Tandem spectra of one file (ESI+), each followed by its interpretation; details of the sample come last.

{"spectrum": 1, "pepmass": 167.0929, "charge": "1+", "mz_values": [84.0807, 84.9596, 86.0965, 95.0492, 121.0841, 123.0439, 125.0493, 125.0822, 137.0459, 167.0928], "intensity_values": [45, 40, 11, 12, 41, 10, 15, 100, 10, 19], "ann": ["C5H10N+ (loss of C2HN3O)", "", "", "", "", "", "", "C5H9N4+ (loss of C2H2O)", "C5H5N4O+ (loss of C2H6)", "C7H11N4O+ precursor"]}
ID: Likely formula C7H10N4O ([M+H]+, ion C7H11N4O+). A better scan would help confirm this. (p = 0.77). It comes off at 62 s.
Chance of each structure for C7H10N4O [M+H]+: CC(=O)Nc1nc(C)nc(C)n1 (in silico): 0.07; CC(=O)Nc1nnc(C)c(C)n1 (in silico): 0.06; something else: 0.87

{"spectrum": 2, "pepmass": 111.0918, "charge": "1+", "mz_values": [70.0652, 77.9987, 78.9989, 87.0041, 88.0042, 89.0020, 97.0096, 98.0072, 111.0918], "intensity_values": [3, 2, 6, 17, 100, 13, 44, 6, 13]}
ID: The ion is C6H11N2+. A better scan would help confirm this. Much of the strong signal is not assigned to this ion. It comes off at 62 s.

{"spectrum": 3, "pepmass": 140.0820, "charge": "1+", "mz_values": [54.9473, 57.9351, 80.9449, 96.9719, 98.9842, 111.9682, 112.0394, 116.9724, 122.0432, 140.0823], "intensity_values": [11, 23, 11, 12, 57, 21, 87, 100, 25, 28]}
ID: The ion is C6H10N3O+. A better scan would help confirm this. It comes off at 63 s.

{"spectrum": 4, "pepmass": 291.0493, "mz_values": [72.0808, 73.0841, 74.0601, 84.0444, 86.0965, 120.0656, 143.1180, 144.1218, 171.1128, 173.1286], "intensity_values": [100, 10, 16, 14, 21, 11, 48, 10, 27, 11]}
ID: Low-mass fragments fit 120.0656 C4H10NO3+, 86.0965 C5H12N+, 84.0444 C4H6NO+, 74.0601 C3H8NO+, 72.0808 C4H10N+. Often a marker: 86.0965 (leucine or isoleucine immonium); isomers are possible. It comes off at 63 s.

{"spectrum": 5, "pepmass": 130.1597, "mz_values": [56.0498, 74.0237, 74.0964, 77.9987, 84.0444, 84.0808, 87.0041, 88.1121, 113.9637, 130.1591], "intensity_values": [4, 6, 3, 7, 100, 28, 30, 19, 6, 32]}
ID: The ion is C8H20N+. Much of the strong signal is not assigned to this ion. It comes off at 63 s.

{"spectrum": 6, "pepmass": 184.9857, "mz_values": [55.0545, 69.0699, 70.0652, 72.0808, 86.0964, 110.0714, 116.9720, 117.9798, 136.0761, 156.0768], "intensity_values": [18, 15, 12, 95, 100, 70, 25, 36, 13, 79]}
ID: Reads as siloxane background ion. A better scan would help confirm this. (p = 0.93). It comes off at 63 s.

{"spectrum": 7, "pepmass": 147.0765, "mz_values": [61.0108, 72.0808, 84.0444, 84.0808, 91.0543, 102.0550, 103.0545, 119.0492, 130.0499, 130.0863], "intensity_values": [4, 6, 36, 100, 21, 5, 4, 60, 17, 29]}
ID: The ion is C5H11N2O3+. It comes off at 63 s.

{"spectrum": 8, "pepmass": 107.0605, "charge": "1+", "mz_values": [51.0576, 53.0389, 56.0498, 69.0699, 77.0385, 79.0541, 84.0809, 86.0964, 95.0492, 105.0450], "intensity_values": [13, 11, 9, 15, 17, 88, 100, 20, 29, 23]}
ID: The ion is C6H7N2+. A better scan would help confirm this. It comes off at 63 s.

{"spectrum": 9, "pepmass": 276.1076, "mz_values": [72.0808, 84.0444, 86.0964, 96.0444, 126.0550, 138.0550, 143.1179, 144.0655, 168.0655, 186.0762], "intensity_values": [24, 19, 40, 19, 27, 100, 20, 21, 19, 15], "ann": ["C4H10N+", "C4H6NO+ (loss of C7H12O6)", "C5H12N+ (loss of C6H6O7)", "C5H6NO+ (loss of C6H12O6)", "C6H8NO2+ (loss of C5H10O5)", "C7H8NO2+ (loss of C4H10O5)", "", "C6H10NO3+ (loss of C5H8O4)", "C8H10NO3+ (loss of C3H8O4)", "C8H12NO4+ (loss of C3H6O3)"]}
ID: Tentatively N-Acetylmuramic Acid, CC(=O)NC1C(O)OC(CO)C(O)C1OC(C)C(=O)O (C11H19NO8, [M+H-H2O]+). Likely class: Organooxygen compounds. (p = 0.62). It comes off at 65 s.
Chance of each structure: N-Acetylmuramic Acid, CC(=O)NC1C(O)OC(CO)C(O)C1OC(C)C(=O)O as [M+H-H2O]+: 0.69; CC(O)=NC1C2OCC(O2)C(O)C1OC(C)C(=O)O as [M+H]+: 0.18; something else: 0.13

{"spectrum": 10, "pepmass": 342.1657, "charge": "1+", "mz_values": [70.0652, 84.0444, 102.0549, 110.0712, 116.0706, 199.1077, 227.1024, 342.1653], "intensity_values": [100, 4, 2, 2, 17, 20, 40, 9], "ann": ["C4H8N+", "", "", "", "C5H10NO2+", "C9H15N2O3+ (loss of C6H9NO3)", "C10H15N2O4+ (loss of C5H9NO2)", "C15H24N3O6+ precursor"]}
ID: [M+H]+ of C15H23N3O6; probably Pro-Glu-Pro, O=C(O)CCC(NC(=O)C1CCCN1)C(=O)N1CCCC1C(=O)O or a near isomer. Likely class: Polypeptides. (p = 0.73). It comes off at 66 s.
Chance of each structure for C15H23N3O6 [M+H]+: Pro-Glu-Pro, O=C(O)CCC(NC(=O)C1CCCN1)C(=O)N1CCCC1C(=O)O: 0.73; something else: 0.27

{"spectrum": 11, "pepmass": 375.2220, "charge": "1+", "mz_values": [72.0808, 84.0444, 84.0808, 86.0964, 129.1022, 130.0863, 147.1128, 201.1234, 260.1969, 375.2250], "intensity_values": [12, 10, 100, 58, 35, 19, 21, 20, 13, 54], "ann": ["C4H10N+", "C4H6NO+", "C5H10N+", "C5H12N+", "C6H13N2O+", "C6H12NO2+", "C6H15N2O2+", "C9H17N2O3+ (loss of C7H14N2O3)", "C12H26N3O3+ (loss of C4H5NO3)", "C16H31N4O6+ precursor"]}
ID: Likely formula C16H30N4O6 ([M+H]+, ion C16H31N4O6+). Likely class: Polypeptides. (p = 0.90). It comes off at 67 s.
Chance of each structure for C16H30N4O6 [M+H]+: aspartylleucyllysine, CC(C)CC(NC(=O)C(N)CC(=O)O)C(=O)NC(CCCCN)C(=O)O: 0.27; aspartylisoleucyllysine, CCC(C)C(NC(=O)C(N)CC(=O)O)C(=O)NC(CCCCN)C(=O)O: 0.06; leucylaspartyllysine, CC(C)CC(N)C(=O)NC(CC(=O)O)C(=O)NC(CCCCN)C(=O)O: 0.04; something else: 0.63

{"spectrum": 12, "pepmass": 362.0861, "charge": "1+", "mz_values": [72.0807, 81.0334, 84.0807, 86.0964, 129.1023, 135.0301, 152.0567, 153.0406, 215.1390, 229.1182], "intensity_values": [4, 27, 9, 21, 5, 6, 100, 3, 3, 4], "ann": ["C4H10N+", "C5H5O+", "C5H10N+", "C5H12N+", "C6H13N2O+", "C5H3N4O+", "C5H6N5O+", "", "", ""]}
ID: Likely formula C11H16N5O7P ([M+H]+, ion C11H17N5O7P+). (p = 0.97). It comes off at 70 s.
Chance of each structure for C11H16N5O7P [M+H]+: COP(=O)(O)OCC1OC(n2cnc3c(=O)[nH]c(N)nc32)CC1O: 0.17; COC1CC(n2cnc3c(=O)[nH]c(N)nc32)OC1COP(=O)(O)O: 0.06; something else: 0.77

{"spectrum": 13, "pepmass": 175.1081, "charge": "1+", "mz_values": [55.0545, 70.0651, 72.0808, 86.0964, 118.0862, 129.1022, 175.1066], "intensity_values": [4, 3, 100, 7, 44, 42, 3], "ann": ["", "", "C4H10N+ (loss of C3H5NO3)", "C5H12N+ (loss of C2H3NO3)", "C5H12NO2+ (loss of C2H3NO)", "C6H13N2O+ (loss of CH2O2)", "C7H15N2O3+ precursor"]}
ID: [M+H]+ of C7H14N2O3; a weak lead is Gly-Val, CC(C)C(NC(=O)CN)C(=O)O or something close to it. Likely class: Carboxylic acids and derivatives. (p = 0.56). It comes off at 70 s.
Chance of each structure for C7H14N2O3 [M+H]+: Gly-Val, CC(C)C(NC(=O)CN)C(=O)O: 0.56; Glycylnorvaline, CCCC(NC(=O)CN)C(=O)O: 0.04; something else: 0.40

{"spectrum": 14, "pepmass": 310.1758, "charge": "1+", "mz_values": [70.0651, 98.0600, 116.0706, 126.0549, 210.0550, 210.0908, 213.1232, 238.0860, 282.0759, 310.1755], "intensity_values": [100, 14, 15, 10, 17, 12, 45, 45, 23, 34], "ann": ["C4H8N+", "C5H8NO+", "C5H10NO2+ (loss of C10H14N2O2)", "C6H8NO2+ (loss of C9H16N2O2)", "", "C14H12NO+ (loss of CH12N2O3)", "C10H17N2O3+ (loss of C5H7NO)", "", "", "C15H24N3O4+ precursor"]}
ID: [M+H]+ of C15H23N3O4; probably Pro-Pro-Pro, O=C(O)C1CCCN1C(=O)C1CCCN1C(=O)C1CCCN1 or a near isomer. Likely class: Polypeptides. (p = 0.75). It comes off at 70 s.
Chance of each structure for C15H23N3O4 [M+H]+: Pro-Pro-Pro, O=C(O)C1CCCN1C(=O)C1CCCN1C(=O)C1CCCN1: 0.75; something else: 0.25

{"spectrum": 15, "pepmass": 284.1608, "mz_values": [70.0651, 74.0600, 116.0706, 136.0618, 137.0459, 141.1022, 169.0970, 187.1075, 284.1599], "intensity_values": [100, 3, 37, 4, 3, 27, 35, 9, 9], "ann": ["C4H8N+", "", "C5H10NO2+ (loss of C8H12N2O2)", "", "", "C7H13N2O+ (loss of C6H9NO3)", "C8H13N2O2+ (loss of C5H9NO2)", "C8H15N2O3+ (loss of C5H7NO)", "C13H22N3O4+ precursor"]}
ID: [M+H]+ of C13H21N3O4; probably Pro-Ala-Pro, CC(NC(=O)C1CCCN1)C(=O)N1CCCC1C(=O)O or a near isomer. (p = 0.73). It comes off at 70 s.
Chance of each structure for C13H21N3O4 [M+H]+: Pro-Ala-Pro, CC(NC(=O)C1CCCN1)C(=O)N1CCCC1C(=O)O: 0.73; Ala-Pro-Pro, CC(N)C(=O)N1CCCC1C(=O)N1CCCC1C(=O)O: 0.04; something else: 0.23

{"spectrum": 16, "pepmass": 387.2709, "charge": "1+", "mz_values": [60.0559, 70.0652, 72.0808, 86.0964, 116.0706, 156.1131, 158.0924, 175.1190, 185.1650, 387.2709], "intensity_values": [13, 34, 43, 63, 14, 6, 12, 37, 15, 100], "ann": ["", "C4H8N+", "C4H10N+", "C5H12N+", "C5H10NO2+", "C7H14N3O+", "C6H12N3O2+", "C6H15N4O2+", "C10H21N2O+", "C17H35N6O4+ precursor"]}
ID: [M+H]+ of C17H34N6O4; a weak lead is VIR, CCC(C)C(NC(=O)C(N)C(C)C)C(=O)NC(CCCN=C(N)N)C(=O)O or something close to it. Likely class: Polypeptides. (p = 0.52). It comes off at 70 s.
Chance of each structure for C17H34N6O4 [M+H]+: VIR, CCC(C)C(NC(=O)C(N)C(C)C)C(=O)NC(CCCN=C(N)N)C(=O)O: 0.18; valylleucylarginine, CC(C)CC(NC(=O)C(N)C(C)C)C(=O)NC(CCCN=C(N)N)C(=O)O: 0.10; something else: 0.72

{"spectrum": 17, "pepmass": 375.1869, "charge": "1+", "mz_values": [70.0651, 72.0807, 84.0443, 84.0807, 86.0963, 129.1021, 130.0499, 147.0764, 228.1340, 262.1508], "intensity_values": [18, 31, 29, 68, 100, 27, 14, 24, 14, 11], "ann": ["C4H8N+", "C4H10N+", "C4H6NO+", "C5H10N+", "C5H12N+", "C6H13N2O+", "C5H8NO3+", "C5H11N2O3+", "C10H18N3O3+ (loss of C5H9NO4)", ""]}
ID: [M+H]+ of C15H26N4O7; a weak lead is Ile-Asp-Gln, CCC(C)C(N)C(=O)NC(CC(=O)O)C(=O)NC(CCC(N)=O)C(=O)O or something close to it. (p = 0.50). It comes off at 75 s.

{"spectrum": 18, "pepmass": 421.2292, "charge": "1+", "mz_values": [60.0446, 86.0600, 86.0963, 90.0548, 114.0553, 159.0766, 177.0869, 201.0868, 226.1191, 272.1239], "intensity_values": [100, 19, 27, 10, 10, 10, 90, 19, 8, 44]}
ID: Low-mass fragments fit 159.0766 C6H11N2O3+, 114.0553 C5H8NO2+, 90.0548 C3H8NO2+, 86.0963 C5H12N+, 86.0600 C4H8NO+, 60.0446 C2H6NO+. Often a marker: 86.0963 (leucine or isoleucine immonium); isomers are possible. Tentative formulas, best first: C17H33N4O8+, score 0.31. It comes off at 77 s.

{"spectrum": 19, "pepmass": 294.1814, "charge": "1+", "mz_values": [56.0498, 84.0807, 86.0962, 101.1073, 120.0808, 129.1022, 147.0765, 147.1128, 277.1544, 294.1808], "intensity_values": [3, 100, 3, 4, 12, 17, 3, 5, 6, 18], "ann": ["", "C5H10N+", "", "", "C8H10N+ (loss of C7H14N2O3)", "C6H13N2O+ (loss of C9H11NO2)", "", "C6H15N2O2+ (loss of C9H9NO)", "C15H21N2O3+ (loss of NH3)", "C15H24N3O3+ precursor"]}
ID: [M+H]+ of C15H23N3O3; a weak lead is Lysylphenylalanine, NCCCCC(N)C(=O)NC(Cc1ccccc1)C(=O)O or something close to it. Likely class: Carboxylic acids and derivatives. (p = 0.58). It comes off at 77 s.
Chance of each structure for C15H23N3O3 [M+H]+: Lysylphenylalanine, NCCCCC(N)C(=O)NC(Cc1ccccc1)C(=O)O: 0.58; phenylalanyllysine, NCCCCC(NC(=O)C(N)Cc1ccccc1)C(=O)O: 0.06; something else: 0.36

{"spectrum": 20, "pepmass": 346.1978, "mz_values": [55.0545, 72.0808, 84.0808, 86.0964, 129.1022, 136.0620, 148.0604, 171.1492, 185.1650, 199.1442], "intensity_values": [7, 100, 16, 29, 9, 10, 9, 28, 9, 23], "ann": ["C4H7+", "C4H10N+", "C5H10N+", "C5H12N+", "C6H13N2O+", "", "C5H10NO4+ (loss of C10H18N2O2)", "C9H19N2O+ (loss of C6H9NO5)", "C10H21N2O+ (loss of C5H7NO5)", "C10H19N2O2+ (loss of C5H9NO4)"]}
ID: [M+H]+ of C15H27N3O6; a weak lead is Val-Val-Glu, CC(C)C(N)C(=O)NC(C(=O)NC(CCC(=O)O)C(=O)O)C(C)C or something close to it. (p = 0.52). It comes off at 78 s.
Chance of each structure for C15H27N3O6 [M+H]+: Val-Val-Glu, CC(C)C(N)C(=O)NC(C(=O)NC(CCC(=O)O)C(=O)O)C(C)C: 0.42; Val-Glu-Val, CC(C)C(N)C(=O)NC(CCC(=O)O)C(=O)NC(C(=O)O)C(C)C: 0.03; something else: 0.55

{"spectrum": 21, "pepmass": 329.1819, "charge": "1+", "mz_values": [70.0652, 72.0808, 110.0713, 116.0706, 127.0866, 141.1023, 169.0971, 186.1237, 196.0605, 214.1186], "intensity_values": [43, 100, 29, 55, 21, 16, 18, 47, 20, 52], "ann": ["C4H8N+", "C4H10N+", "C5H8N3+", "C5H10NO2+", "C6H11N2O+", "C7H13N2O+ (loss of C7H12N2O4)", "C8H13N2O2+ (loss of C6H12N2O3)", "C8H16N3O2+ (loss of C6H9NO3)", "C9H10NO4+ (loss of C5H15N3O)", "C9H16N3O3+ (loss of C5H9NO2)"]}
ID: [M+H]+ of C14H24N4O5; a weak lead is Asn-Val-Pro, CC(C)C(NC(=O)C(N)CC(N)=O)C(=O)N1CCCC1C(=O)O or something close to it. Likely class: Carboxylic acids and derivatives. (p = 0.59). It comes off at 92 s.
Chance of each structure for C14H24N4O5 [M+H]+: Asn-Val-Pro, CC(C)C(NC(=O)C(N)CC(N)=O)C(=O)N1CCCC1C(=O)O: 0.59; something else: 0.41

{"spectrum": 22, "pepmass": 359.2274, "charge": "1+", "mz_values": [70.0652, 72.0808, 81.0335, 84.0444, 84.0807, 86.0964, 130.0499, 147.0764, 185.1648, 213.1596], "intensity_values": [37, 56, 9, 27, 10, 97, 60, 100, 25, 13], "ann": ["C4H8N+", "C4H10N+", "C5H5O+", "C4H6NO+", "C5H10N+", "C5H12N+", "C5H8NO3+", "C5H11N2O3+", "C10H21N2O+ (loss of C6H10N2O4)", "C11H21N2O2+ (loss of C5H10N2O3)"]}
ID: [M+H]+ of C16H30N4O5; a weak lead is Leu-Val-Gln, CC(C)CC(N)C(=O)NC(C(=O)NC(CCC(N)=O)C(=O)O)C(C)C or something close to it. Likely class: Polypeptides. (p = 0.51). It comes off at 98 s.

{"spectrum": 23, "pepmass": 342.1657, "charge": "1+", "mz_values": [70.0652, 84.0443, 110.0713, 116.0706, 199.1077, 227.1025, 342.1652], "intensity_values": [100, 4, 3, 19, 22, 45, 12], "ann": ["C4H8N+", "", "", "C5H10NO2+", "C9H15N2O3+ (loss of C6H9NO3)", "C10H15N2O4+ (loss of C5H9NO2)", "C15H24N3O6+ precursor"]}
ID: [M+H]+ of C15H23N3O6; probably Pro-Glu-Pro, O=C(O)CCC(NC(=O)C1CCCN1)C(=O)N1CCCC1C(=O)O or a near isomer. Likely class: Polypeptides. (p = 0.73). It comes off at 100 s.
Chance of each structure for C15H23N3O6 [M+H]+: Pro-Glu-Pro, O=C(O)CCC(NC(=O)C1CCCN1)C(=O)N1CCCC1C(=O)O: 0.73; something else: 0.27

{"spectrum": 24, "pepmass": 233.1497, "mz_values": [56.0498, 72.0809, 74.0601, 84.0442, 86.0965, 132.1020, 134.0813, 187.1442, 215.1387, 233.1496], "intensity_values": [20, 18, 100, 5, 46, 23, 7, 21, 7, 20], "ann": ["C3H6N+ (loss of C7H15NO4)", "C4H10N+ (loss of C6H11NO4)", "C3H8NO+ (loss of C7H13NO3)", "C4H6NO+ (loss of C6H15NO3)", "C5H12N+ (loss of C5H9NO4)", "C6H14NO2+ (loss of C4H7NO2)", "C5H12NO3+ (loss of C5H9NO)", "C9H19N2O2+ (loss of CH2O2)", "C10H19N2O3+ (loss of H2O)", "C10H21N2O4+ precursor"]}
ID: Likely formula C10H20N2O4 ([M+H]+, ion C10H21N2O4+). Likely class: Carboxylic acids and derivatives. (p = 0.98). It comes off at 104 s.
Chance of each structure for C10H20N2O4 [M+H]+: Threonylleucine, CC(C)CC(NC(=O)C(N)C(C)O)C(=O)O: 0.30; Thr-Ile, CCC(C)C(NC(=O)C(N)C(C)O)C(=O)O: 0.10; something else: 0.60

{"spectrum": 25, "pepmass": 330.1659, "mz_values": [70.0652, 72.0808, 84.0807, 116.0706, 169.0970, 186.1239, 187.1253, 196.0602, 215.1023, 231.0975], "intensity_values": [52, 62, 7, 100, 7, 7, 6, 7, 10, 8], "ann": ["C4H8N+", "C4H10N+", "C5H10N+", "C5H10NO2+", "C8H13N2O2+ (loss of C6H11NO4)", "C8H16N3O2+ (loss of C6H8O4)", "", "C9H10NO4+ (loss of C5H14N2O2)", "C9H15N2O4+ (loss of C5H9NO2)", "C9H15N2O5+ (loss of C5H9NO)"]}
ID: [M+H]+ of C14H23N3O6; probably Val-Asp-Pro, CC(C)C(N)C(=O)NC(CC(=O)O)C(=O)N1CCCC1C(=O)O or a near isomer. Likely class: Carboxylic acids and derivatives. (p = 0.77). It comes off at 111 s.
Chance of each structure for C14H23N3O6 [M+H]+: Val-Asp-Pro, CC(C)C(N)C(=O)NC(CC(=O)O)C(=O)N1CCCC1C(=O)O: 0.77; something else: 0.23

{"spectrum": 26, "pepmass": 187.1443, "mz_values": [55.9346, 69.0699, 84.0808, 86.0964, 88.0215, 105.9346, 129.1022, 130.0863, 147.1127, 163.9402], "intensity_values": [33, 17, 52, 100, 16, 13, 21, 24, 18, 16], "ann": ["", "C5H9+ (loss of C4H10N2O2)", "C5H10N+ (loss of C4H9NO2)", "C5H12N+ (loss of C4H7NO2)", "", "", "C6H13N2O+ (loss of C3H6O)", "C6H12NO2+ (loss of C3H7N)", "C6H15N2O2+ (loss of C3H4)", ""]}
ID: Likely formula C9H18N2O2 ([M+H]+, ion C9H19N2O2+). A better scan would help confirm this. (p = 0.76). It comes off at 113 s.

{"spectrum": 27, "pepmass": 160.0607, "mz_values": [56.9425, 72.9371, 87.0441, 100.0393, 100.0757, 113.9637, 115.0390, 118.0652, 128.0342, 132.0808], "intensity_values": [10, 10, 9, 73, 100, 32, 16, 34, 25, 11], "ann": ["", "", "C4H7O2+ (loss of C2H3NO2)", "C4H6NO2+ (loss of C2H4O2)", "", "", "C5H7O3+ (loss of CH3NO)", "", "C5H6NO3+ (loss of CH4O)", ""]}
ID: Likely formula C6H9NO4 ([M+H]+, ion C6H10NO4+). (p = 0.85). It comes off at 116 s.
Chance of each structure for C6H9NO4 [M+H]+: COC(=O)CCC(=O)C(N)=O (in silico): 0.15; something else: 0.85

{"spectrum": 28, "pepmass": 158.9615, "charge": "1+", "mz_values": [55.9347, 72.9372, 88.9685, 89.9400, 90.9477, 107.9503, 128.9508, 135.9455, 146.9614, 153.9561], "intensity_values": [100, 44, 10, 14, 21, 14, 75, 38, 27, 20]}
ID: Reads as inorganic or metal-containing ion. (p = 0.80). It comes off at 116 s.

{"spectrum": 29, "pepmass": 375.1874, "mz_values": [70.0653, 72.0808, 84.0445, 84.0809, 86.0965, 129.1025, 143.1179, 200.1396, 205.0824, 228.1344], "intensity_values": [9, 27, 16, 18, 100, 14, 22, 30, 12, 19], "ann": ["C4H8N+", "C4H10N+", "C4H6NO+", "C5H10N+", "C5H12N+", "C6H13N2O+", "C7H15N2O+", "C9H18N3O2+ (loss of C6H9NO5)", "C7H13N2O5+ (loss of C8H14N2O2)", "C10H18N3O3+ (loss of C5H9NO4)"]}
ID: [M+H]+ of C15H26N4O7; a weak lead is Leu-Asn-Glu, CC(C)CC(N)C(=O)NC(CC(N)=O)C(=O)NC(CCC(=O)O)C(=O)O or something close to it. Likely class: Polypeptides. (p = 0.51). It comes off at 120 s.

{"spectrum": 30, "pepmass": 304.1873, "charge": "1+", "mz_values": [74.0601, 86.0965, 120.0657, 127.0504, 132.1021, 143.1180, 157.1337, 185.1288, 187.1442, 215.1391], "intensity_values": [8, 100, 5, 8, 6, 10, 38, 17, 14, 7], "ann": ["C3H8NO+", "C5H12N+", "C4H10NO3+ (loss of C9H16N2O2)", "C5H7N2O2+ (loss of C8H19NO3)", "C6H14NO2+ (loss of C7H12N2O3)", "C7H15N2O+ (loss of C6H11NO4)", "C8H17N2O+ (loss of C5H9NO4)", "C9H17N2O2+ (loss of C4H9NO3)", "C9H19N2O2+ (loss of C4H7NO3)", "C10H19N2O3+ (loss of C3H7NO2)"]}
ID: Likely formula C13H25N3O5 ([M+H]+, ion C13H26N3O5+). Likely class: Polypeptides. (p = 0.99). It comes off at 120 s.
Chance of each structure for C13H25N3O5 [M+H]+: Ile-Ala-Thr, CCC(C)C(N)C(=O)NC(C)C(=O)NC(C(=O)O)C(C)O: 0.23; Ile-Thr-Ala, CCC(C)C(N)C(=O)NC(C(=O)NC(C)C(=O)O)C(C)O: 0.04; something else: 0.73

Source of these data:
Organism or sample type: Mus musculus
Acquired on: Q Exactive
Study: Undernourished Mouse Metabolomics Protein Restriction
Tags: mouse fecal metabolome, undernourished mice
